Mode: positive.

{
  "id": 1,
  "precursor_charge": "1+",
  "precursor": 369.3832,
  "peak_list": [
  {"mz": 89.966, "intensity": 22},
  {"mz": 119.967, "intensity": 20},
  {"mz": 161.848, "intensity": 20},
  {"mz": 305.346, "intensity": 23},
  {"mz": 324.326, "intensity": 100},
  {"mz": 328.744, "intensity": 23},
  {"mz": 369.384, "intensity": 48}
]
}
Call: The ion is C23H49N2O+. It comes off at 5.5 min. Collision energy 30.

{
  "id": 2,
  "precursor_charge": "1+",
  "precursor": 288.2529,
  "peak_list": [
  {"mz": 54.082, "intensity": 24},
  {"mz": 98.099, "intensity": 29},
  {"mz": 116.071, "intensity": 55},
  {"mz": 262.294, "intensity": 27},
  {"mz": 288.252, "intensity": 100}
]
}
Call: The ion is C16H34NO3+. It comes off at 5.6 min. Collision energy 30.

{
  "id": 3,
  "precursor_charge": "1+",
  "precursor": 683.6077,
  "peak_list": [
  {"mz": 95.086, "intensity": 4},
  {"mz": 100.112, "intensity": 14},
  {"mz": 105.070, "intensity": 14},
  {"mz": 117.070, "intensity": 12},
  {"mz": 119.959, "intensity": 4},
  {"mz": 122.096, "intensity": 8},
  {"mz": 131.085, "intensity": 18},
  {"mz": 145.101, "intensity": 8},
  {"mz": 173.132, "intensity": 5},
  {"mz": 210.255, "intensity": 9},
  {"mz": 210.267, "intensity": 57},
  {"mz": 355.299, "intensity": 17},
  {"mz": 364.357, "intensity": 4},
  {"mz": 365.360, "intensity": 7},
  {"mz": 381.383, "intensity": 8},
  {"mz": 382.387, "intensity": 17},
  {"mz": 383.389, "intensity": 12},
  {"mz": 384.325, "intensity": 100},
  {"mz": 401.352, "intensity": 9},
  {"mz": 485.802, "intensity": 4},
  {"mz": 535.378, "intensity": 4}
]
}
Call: Low-mass fragments fit 173.132 C13H17+, 145.101 C11H13+, 131.085 C10H11+, 122.096 C8H12N+, 117.070 C9H9+, 105.070 C8H9+, 100.112 C6H14N+. The spectrum may be mixed. It comes off at 5.6 min. Collision energy 30.

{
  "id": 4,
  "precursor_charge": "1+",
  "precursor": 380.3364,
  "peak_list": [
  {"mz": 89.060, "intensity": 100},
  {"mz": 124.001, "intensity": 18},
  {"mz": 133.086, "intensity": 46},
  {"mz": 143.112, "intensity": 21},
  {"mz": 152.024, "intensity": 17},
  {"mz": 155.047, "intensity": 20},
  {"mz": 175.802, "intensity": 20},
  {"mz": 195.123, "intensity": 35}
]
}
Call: Tentatively 3,6,9,12-Tetraoxatetracosan-1-ol, CCCCCCCCCCCCOCCOCCOCCOCCO or a related isomer (C20H42O5, [M+NH4]+). It comes off at 5.5 min. Collision energy 30.
Peak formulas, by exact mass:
- 195.123 = C8H19O5+
Structure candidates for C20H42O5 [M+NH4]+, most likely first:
- 3,6,9,12-Tetraoxatetracosan-1-ol, CCCCCCCCCCCCOCCOCCOCCOCCO: 65%
- not listed: 35%

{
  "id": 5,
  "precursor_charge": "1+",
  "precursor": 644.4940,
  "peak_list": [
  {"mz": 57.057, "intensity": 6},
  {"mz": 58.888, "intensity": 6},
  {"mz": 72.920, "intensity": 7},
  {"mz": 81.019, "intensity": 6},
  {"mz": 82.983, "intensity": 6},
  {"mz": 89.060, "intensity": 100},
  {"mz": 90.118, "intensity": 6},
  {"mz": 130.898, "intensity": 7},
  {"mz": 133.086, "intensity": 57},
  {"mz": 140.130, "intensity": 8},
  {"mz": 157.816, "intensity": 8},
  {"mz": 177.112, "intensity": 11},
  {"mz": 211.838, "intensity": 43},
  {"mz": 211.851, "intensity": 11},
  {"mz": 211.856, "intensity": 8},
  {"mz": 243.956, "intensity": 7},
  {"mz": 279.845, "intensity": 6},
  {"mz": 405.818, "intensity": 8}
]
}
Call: [M+NH4]+ of C32H66O11; probably CCCCCCCCCCCCOCCOCCOCCOCCOCCOCCOCCOCCOCCOCCO or a near isomer. It comes off at 5.5 min. Collision energy 30.
Peak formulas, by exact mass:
- 81.019 = CH5O4+
- 89.060 = C4H9O2+
- 133.086 = C6H13O3+
- 177.112 = C8H17O4+
Structure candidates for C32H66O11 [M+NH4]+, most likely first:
- CCCCCCCCCCCCOCCOCCOCCOCCOCCOCCOCCOCCOCCOCCO: 72%
- not listed: 28%

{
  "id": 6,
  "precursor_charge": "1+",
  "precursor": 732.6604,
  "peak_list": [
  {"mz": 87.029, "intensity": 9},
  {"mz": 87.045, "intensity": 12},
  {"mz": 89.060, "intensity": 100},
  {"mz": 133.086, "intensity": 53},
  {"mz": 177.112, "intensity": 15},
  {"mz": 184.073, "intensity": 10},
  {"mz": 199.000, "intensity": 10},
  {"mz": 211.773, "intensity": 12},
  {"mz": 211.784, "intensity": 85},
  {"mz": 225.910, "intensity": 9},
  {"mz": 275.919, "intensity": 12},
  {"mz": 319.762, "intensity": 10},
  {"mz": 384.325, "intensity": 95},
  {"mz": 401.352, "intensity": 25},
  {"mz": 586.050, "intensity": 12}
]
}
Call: Low-mass fragments fit 133.086 C6H13O3+, 89.060 C4H9O2+, 87.045 C4H7O2+. Often a marker: 133.086 (polyethylene glycol unit), 89.060 (polyethylene glycol unit); isomers are possible. It comes off at 5.5 min. Collision energy 30.

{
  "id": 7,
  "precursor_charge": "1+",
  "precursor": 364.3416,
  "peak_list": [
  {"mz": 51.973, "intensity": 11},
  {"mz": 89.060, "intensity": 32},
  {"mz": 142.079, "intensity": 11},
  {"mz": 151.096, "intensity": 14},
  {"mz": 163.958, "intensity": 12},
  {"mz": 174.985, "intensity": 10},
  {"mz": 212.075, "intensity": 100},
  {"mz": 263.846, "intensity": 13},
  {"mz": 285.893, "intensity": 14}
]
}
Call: Low-mass fragments fit 151.096 C6H15O4+, 89.060 C4H9O2+. Often a marker: 89.060 (polyethylene glycol unit); isomers are possible. It comes off at 5.5 min. Collision energy 30.

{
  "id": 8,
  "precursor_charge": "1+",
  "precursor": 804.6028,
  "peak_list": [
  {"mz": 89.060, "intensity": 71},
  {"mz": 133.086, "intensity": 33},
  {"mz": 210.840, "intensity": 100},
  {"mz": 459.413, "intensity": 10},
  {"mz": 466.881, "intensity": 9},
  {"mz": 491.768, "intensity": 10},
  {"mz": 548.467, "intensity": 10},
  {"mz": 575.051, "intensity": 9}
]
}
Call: Low-mass fragments fit 133.086 C6H13O3+, 89.060 C4H9O2+. Often a marker: 133.086 (polyethylene glycol unit), 89.060 (polyethylene glycol unit); isomers are possible. It comes off at 5.6 min. Collision energy 30.

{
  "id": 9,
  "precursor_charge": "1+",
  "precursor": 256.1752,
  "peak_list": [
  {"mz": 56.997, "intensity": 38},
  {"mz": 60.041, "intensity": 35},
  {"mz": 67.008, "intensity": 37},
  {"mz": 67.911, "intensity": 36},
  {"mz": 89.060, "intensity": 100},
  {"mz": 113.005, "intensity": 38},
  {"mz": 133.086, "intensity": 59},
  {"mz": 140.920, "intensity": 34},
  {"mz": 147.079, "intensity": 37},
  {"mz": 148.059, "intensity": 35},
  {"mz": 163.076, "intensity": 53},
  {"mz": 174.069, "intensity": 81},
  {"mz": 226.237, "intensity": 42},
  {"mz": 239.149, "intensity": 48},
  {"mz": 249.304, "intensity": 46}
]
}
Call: The ion is C10H26NO6+. Another ion of the same compound would help confirm this. Much of the strong signal is not assigned to this ion. The spectrum may be mixed. It comes off at 5.6 min. Collision energy 30.

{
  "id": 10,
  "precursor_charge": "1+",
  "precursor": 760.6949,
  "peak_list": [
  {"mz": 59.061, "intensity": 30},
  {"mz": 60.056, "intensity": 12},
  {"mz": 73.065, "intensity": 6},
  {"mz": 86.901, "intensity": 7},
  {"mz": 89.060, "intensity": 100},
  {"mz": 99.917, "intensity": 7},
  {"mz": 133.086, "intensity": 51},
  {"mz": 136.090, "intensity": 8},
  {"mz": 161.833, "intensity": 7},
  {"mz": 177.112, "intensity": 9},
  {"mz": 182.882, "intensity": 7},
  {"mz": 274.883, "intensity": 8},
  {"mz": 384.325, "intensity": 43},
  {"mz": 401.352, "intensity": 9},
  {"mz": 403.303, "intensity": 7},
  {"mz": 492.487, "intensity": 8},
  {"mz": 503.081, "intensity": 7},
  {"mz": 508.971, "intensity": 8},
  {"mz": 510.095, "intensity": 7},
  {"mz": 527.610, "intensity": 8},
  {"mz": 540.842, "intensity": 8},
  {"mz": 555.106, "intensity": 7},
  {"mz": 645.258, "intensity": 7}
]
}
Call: Low-mass fragments fit 133.086 C6H13O3+, 89.060 C4H9O2+, 73.065 C4H9O+. Often a marker: 133.086 (polyethylene glycol unit), 89.060 (polyethylene glycol unit); isomers are possible. The spectrum may be mixed. It comes off at 5.5 min. Collision energy 30.

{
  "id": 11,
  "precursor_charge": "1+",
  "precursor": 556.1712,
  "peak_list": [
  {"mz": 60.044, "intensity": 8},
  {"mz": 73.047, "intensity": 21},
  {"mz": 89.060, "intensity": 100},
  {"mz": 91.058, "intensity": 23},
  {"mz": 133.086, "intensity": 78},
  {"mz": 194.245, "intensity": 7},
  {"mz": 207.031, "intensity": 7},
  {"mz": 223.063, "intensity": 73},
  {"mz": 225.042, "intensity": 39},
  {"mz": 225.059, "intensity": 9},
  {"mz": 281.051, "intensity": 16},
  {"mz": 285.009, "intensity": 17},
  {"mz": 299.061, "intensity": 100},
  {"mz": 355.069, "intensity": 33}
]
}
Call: Low-mass fragments fit 133.086 C6H13O3+, 89.060 C4H9O2+. Often a marker: 133.086 (polyethylene glycol unit), 89.060 (polyethylene glycol unit); isomers are possible. It comes off at 5.6 min. Collision energy 30.

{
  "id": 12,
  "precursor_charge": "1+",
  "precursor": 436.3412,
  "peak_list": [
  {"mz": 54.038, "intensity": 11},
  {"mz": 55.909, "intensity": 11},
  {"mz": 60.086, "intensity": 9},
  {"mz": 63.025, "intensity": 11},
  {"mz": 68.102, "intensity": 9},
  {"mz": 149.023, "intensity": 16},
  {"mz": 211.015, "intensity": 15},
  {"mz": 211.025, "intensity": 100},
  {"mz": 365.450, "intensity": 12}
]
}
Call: Tentative composition C26H46NO4+. It comes off at 5.6 min. Collision energy 30.

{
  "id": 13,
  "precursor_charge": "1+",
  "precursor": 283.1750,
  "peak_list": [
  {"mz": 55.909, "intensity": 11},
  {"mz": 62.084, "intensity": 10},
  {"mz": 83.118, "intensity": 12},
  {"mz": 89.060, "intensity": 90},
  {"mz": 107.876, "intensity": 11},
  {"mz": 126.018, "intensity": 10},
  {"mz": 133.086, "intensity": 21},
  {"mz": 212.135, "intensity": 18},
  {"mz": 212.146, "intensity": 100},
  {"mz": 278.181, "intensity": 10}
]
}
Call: Tentative composition C12H27O7+. May be an in-source fragment. Much of the strong signal is not assigned to this ion. The spectrum may be mixed. It comes off at 5.6 min. Collision energy 30.

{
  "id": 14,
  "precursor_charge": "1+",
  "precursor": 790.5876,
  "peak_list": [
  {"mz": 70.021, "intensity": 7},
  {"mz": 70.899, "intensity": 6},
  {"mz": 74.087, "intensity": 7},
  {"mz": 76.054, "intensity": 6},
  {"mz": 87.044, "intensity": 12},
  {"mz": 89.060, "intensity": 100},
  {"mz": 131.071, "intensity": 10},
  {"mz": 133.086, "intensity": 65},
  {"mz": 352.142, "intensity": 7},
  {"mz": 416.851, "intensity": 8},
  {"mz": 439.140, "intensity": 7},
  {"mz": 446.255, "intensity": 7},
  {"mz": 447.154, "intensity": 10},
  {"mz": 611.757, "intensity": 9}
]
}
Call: Tentative composition C39H84NO14+. This spectrum alone may not be enough to confirm it. It comes off at 5.5 min. Collision energy 30.
Peak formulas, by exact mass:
- 87.044 = C4H7O2+
- 89.060 = C4H9O2+
- 131.071 = C6H11O3+
- 133.086 = C6H13O3+
Structure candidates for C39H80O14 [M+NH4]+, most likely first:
- CCCCCCCCCCCCCOCCOCCOCCOCCOCCOCCOCCOCCOCCOCCOCCOCCOCCO: 19%
- CC(C)CCCCCCCCCCOCCOCCOCCOCCOCCOCCOCCOCCOCCOCCOCCOCCOCCO: 3%
- not listed: 78%

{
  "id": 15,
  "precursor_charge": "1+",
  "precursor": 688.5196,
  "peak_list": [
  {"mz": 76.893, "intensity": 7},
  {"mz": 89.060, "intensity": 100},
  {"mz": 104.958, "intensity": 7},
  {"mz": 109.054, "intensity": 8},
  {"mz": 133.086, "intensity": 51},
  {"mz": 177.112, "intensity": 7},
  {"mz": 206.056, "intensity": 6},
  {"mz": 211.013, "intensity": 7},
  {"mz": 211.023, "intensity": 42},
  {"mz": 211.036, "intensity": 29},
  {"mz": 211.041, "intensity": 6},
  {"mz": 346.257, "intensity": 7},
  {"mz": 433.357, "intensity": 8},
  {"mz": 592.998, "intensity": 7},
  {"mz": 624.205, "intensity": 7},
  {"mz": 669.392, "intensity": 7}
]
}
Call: C34H74NO12+; most likely C34H70O12 as [M+NH4]+. No structure assigned. It comes off at 5.4 min. Collision energy 30.
Peak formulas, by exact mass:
- 89.060 = C4H9O2+
- 133.086 = C6H13O3+
- 177.112 = C8H17O4+
Structure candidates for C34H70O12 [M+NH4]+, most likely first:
- CCCCCCCCCCCCOCCOCCOCCOCCOCCOCCOCCOCCOCCOCCOCCO: 36%
- not listed: 64%

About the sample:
MS platform: Thermo Q Exactive HF-X Orbitrap
Sample: run type: pooled QC; method: reversed phase C30, polarity switching; sample source: Plasma VLDL Fraction; sec fraction: QC Pool; chromatography: Reversed phase; Thermo Accucore C30 (150 x 2.1 mm, 2.6 µm); material: Blood (plasma)
Data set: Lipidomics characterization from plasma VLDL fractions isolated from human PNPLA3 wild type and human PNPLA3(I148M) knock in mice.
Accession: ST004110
